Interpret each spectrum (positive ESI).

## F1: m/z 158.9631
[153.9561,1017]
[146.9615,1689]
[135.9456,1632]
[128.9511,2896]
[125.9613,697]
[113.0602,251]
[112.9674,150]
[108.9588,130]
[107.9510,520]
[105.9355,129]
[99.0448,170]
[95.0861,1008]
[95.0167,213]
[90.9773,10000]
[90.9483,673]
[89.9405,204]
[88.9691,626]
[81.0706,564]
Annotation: Likely inorganic or metal-containing ion. Estimated probability 0.80. RT = 1.9 min

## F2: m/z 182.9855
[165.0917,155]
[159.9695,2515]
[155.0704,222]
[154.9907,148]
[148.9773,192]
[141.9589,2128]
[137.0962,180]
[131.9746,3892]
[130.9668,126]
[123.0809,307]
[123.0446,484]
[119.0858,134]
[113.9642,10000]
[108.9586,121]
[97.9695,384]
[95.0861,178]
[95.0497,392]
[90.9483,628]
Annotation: Likely inorganic or metal-containing ion. Estimated probability 0.80. RT = 2.4 min

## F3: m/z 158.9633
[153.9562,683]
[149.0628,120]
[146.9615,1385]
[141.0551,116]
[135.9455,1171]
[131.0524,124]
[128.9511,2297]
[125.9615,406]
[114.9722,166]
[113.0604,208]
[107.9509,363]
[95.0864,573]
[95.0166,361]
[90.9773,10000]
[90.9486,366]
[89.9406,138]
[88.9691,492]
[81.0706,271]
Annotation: Likely inorganic or metal-containing ion. Estimated probability 0.80. RT = 2.4 min

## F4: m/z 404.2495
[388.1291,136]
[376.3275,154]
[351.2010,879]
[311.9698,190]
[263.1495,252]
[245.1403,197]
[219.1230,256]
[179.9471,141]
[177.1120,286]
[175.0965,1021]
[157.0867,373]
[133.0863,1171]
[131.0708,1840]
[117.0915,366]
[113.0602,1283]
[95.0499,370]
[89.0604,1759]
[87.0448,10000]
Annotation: Tentative composition C16H38NO10+. The call may need more than this one scan. Estimated probability 0.55. RT = 3.2 min.
Peak formulas, by exact mass: 87.0448 C4H7O2+ | 89.0604 C4H9O2+ | 113.0602 C6H9O2+ | 131.0708 C6H11O3+ | 133.0863 C6H13O3+ | 175.0965 C8H15O4+

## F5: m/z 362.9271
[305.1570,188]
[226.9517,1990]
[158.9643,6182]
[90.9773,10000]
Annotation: Likely inorganic or metal-containing ion. Estimated probability 0.80. RT = 3.2 min

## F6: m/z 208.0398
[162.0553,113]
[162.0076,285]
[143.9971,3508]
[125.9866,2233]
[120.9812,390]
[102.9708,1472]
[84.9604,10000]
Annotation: Reads as calcium adduct ion (CaC7H10N3O2+). Estimated probability 0.80. RT = 2.8 min

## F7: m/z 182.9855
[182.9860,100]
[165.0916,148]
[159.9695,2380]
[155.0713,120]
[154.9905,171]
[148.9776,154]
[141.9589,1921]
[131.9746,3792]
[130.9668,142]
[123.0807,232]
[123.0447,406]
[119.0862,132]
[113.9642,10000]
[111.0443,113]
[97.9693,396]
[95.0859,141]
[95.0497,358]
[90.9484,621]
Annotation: Likely inorganic or metal-containing ion. Estimated probability 0.80. RT = 3.1 min

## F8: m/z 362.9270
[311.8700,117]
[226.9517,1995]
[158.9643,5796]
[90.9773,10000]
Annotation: Likely inorganic or metal-containing ion. Estimated probability 0.80. RT = 2.4 min

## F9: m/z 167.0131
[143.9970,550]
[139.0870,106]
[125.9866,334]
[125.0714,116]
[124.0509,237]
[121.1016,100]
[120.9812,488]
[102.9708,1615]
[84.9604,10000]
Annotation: Likely inorganic or metal-containing ion. Estimated probability 0.80. RT = 0.6 min

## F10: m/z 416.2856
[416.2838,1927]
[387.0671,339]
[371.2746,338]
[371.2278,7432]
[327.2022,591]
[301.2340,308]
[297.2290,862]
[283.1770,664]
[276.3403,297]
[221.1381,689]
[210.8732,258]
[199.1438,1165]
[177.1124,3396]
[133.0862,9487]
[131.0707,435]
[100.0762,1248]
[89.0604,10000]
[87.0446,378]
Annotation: Ion C18H42NO9+, likely [M+NH4]+ of C18H38O9; structure open. Class: Organooxygen compounds. Estimated probability 0.82. RT = 3.3 min.
Chance of each structure for C18H38O9 [M+NH4]+: 3,6,9,12,15,18,21,24-octaoxahexacosan-1-ol, CCOCCOCCOCCOCCOCCOCCOCCOCCO, p=0.41 | other, p=0.59
Peak formulas, by exact mass: 89.0604 C4H9O2+ | 131.0707 C6H11O3+ | 133.0862 C6H13O3+ | 177.1124 C8H17O4+ | 283.1770 C12H27O7+ (loss of C6H15NO2) | 327.2022 C14H31O8+ (loss of C4H11NO) | 371.2278 C16H35O9+ (loss of C2H7N) | 416.2838 C18H42NO9+ (precursor)

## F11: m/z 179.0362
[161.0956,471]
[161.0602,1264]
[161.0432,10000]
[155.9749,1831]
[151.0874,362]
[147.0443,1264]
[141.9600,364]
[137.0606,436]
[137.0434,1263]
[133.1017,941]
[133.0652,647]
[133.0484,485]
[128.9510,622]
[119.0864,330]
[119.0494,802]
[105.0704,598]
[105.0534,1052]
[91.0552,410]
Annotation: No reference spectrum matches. No formula scored well. RT = 0.3 min

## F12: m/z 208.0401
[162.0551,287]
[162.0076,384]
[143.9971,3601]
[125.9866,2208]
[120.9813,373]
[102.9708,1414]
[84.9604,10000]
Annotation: Reads as calcium adduct ion (CaC7H10N3O2+). Estimated probability 0.80. RT = 2.2 min

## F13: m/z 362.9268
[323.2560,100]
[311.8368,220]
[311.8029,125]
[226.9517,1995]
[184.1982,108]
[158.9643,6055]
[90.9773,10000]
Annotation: Likely inorganic or metal-containing ion. Estimated probability 0.80. RT = 1.9 min

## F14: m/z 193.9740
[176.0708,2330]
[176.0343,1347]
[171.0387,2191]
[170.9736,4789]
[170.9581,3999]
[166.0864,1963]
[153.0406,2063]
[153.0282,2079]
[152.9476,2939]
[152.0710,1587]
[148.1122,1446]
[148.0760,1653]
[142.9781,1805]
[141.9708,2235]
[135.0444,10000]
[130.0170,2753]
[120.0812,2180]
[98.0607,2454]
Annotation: Likely inorganic or metal-containing ion. This scan alone may not settle the call. Estimated probability 0.78. RT = 2.1 min

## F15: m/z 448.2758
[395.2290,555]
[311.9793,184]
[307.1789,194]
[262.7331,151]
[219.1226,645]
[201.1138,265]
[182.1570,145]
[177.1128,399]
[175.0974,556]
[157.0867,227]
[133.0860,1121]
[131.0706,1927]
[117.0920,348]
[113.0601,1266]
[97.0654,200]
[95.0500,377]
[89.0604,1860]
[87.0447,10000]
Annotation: Tentative composition C18H42NO11+. Estimated probability 0.66. RT = 3.3 min.
Peak formulas, by exact mass: 87.0447 C4H7O2+ | 89.0604 C4H9O2+ | 113.0601 C6H9O2+ | 131.0706 C6H11O3+ | 133.0860 C6H13O3+ | 175.0974 C8H15O4+ | 219.1226 C10H19O5+ | 395.2290 C18H35O9+ (loss of 2 H2O + NH3)

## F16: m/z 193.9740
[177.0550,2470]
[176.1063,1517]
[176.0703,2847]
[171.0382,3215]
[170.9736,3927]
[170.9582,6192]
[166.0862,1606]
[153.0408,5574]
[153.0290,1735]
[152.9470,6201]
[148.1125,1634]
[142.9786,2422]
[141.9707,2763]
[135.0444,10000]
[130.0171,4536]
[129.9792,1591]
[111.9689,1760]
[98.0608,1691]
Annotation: Likely inorganic or metal-containing ion. This scan alone may not settle the call. Estimated probability 0.78. RT = 2.8 min

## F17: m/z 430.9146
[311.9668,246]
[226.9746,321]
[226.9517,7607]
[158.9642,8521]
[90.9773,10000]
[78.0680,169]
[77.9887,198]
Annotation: Reads as salt cluster ion (C6H6O12Na7+). Estimated probability 0.84. RT = 3.1 min

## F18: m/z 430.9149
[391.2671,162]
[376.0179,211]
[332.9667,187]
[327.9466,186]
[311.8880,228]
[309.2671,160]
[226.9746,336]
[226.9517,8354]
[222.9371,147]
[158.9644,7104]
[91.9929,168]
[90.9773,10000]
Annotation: Reads as salt cluster ion (C6H6O12Na7+). Estimated probability 0.84. RT = 2.4 min

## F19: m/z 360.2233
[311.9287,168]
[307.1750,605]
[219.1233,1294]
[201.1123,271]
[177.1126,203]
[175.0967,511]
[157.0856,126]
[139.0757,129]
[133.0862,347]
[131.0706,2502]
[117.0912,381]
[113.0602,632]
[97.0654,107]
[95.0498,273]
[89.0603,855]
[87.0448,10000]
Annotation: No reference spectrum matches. No formula scored well. Fragments with one fitting formula: 131.0706 C6H11O3+, 113.0602 C6H9O2+, 89.0603 C4H9O2+, 87.0448 C4H7O2+. RT = 2.8 min

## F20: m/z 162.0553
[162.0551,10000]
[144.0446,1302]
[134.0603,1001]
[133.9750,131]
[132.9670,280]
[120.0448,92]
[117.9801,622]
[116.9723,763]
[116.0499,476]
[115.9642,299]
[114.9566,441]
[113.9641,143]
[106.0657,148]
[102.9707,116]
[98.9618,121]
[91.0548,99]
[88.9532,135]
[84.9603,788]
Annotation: Ion formula C9H8NO2+; adduct and structure open. RT = 0.3 min

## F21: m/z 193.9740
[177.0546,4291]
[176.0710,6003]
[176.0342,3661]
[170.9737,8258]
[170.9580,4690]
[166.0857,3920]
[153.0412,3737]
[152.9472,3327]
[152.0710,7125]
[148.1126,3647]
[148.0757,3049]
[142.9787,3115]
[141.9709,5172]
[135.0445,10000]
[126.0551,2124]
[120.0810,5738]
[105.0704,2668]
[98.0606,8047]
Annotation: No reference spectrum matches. No formula scored well. RT = 0.8 min

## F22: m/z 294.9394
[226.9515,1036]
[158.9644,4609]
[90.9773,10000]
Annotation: Likely inorganic or metal-containing ion. Estimated probability 0.80. RT = 3.3 min

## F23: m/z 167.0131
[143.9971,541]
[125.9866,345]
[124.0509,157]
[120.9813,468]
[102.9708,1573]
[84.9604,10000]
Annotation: Likely inorganic or metal-containing ion. Estimated probability 0.80. RT = 1.5 min

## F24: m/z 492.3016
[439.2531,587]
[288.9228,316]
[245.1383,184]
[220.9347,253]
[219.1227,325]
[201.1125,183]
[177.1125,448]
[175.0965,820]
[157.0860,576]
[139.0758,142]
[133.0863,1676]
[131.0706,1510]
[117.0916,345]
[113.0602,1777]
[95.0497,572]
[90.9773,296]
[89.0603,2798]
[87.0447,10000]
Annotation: Tentatively OCCOCCOCCOCCOCCOOCCOCCOCCOCCOCCO or a related isomer (C20H42O12, [M+NH4]+). Class: Organooxygen compounds. Estimated probability 0.52. RT = 3.5 min.
Chance of each structure for C20H42O12 [M+NH4]+: OCCOCCOCCOCCOCCOOCCOCCOCCOCCOCCO, p=0.20 | other, p=0.80
Peak formulas, by exact mass: 87.0447 C4H7O2+ | 89.0603 C4H9O2+ | 95.0497 C6H7O+ | 113.0602 C6H9O2+ | 131.0706 C6H11O3+ | 133.0863 C6H13O3+ | 157.0860 C8H13O3+ | 175.0965 C8H15O4+ | 177.1125 C8H17O4+

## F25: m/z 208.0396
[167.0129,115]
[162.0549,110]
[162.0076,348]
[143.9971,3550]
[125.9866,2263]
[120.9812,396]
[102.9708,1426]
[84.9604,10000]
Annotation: Reads as calcium adduct ion (CaC7H10N3O2+). Estimated probability 0.80. RT = 3.3 min

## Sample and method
Acquired on: Q Exactive
This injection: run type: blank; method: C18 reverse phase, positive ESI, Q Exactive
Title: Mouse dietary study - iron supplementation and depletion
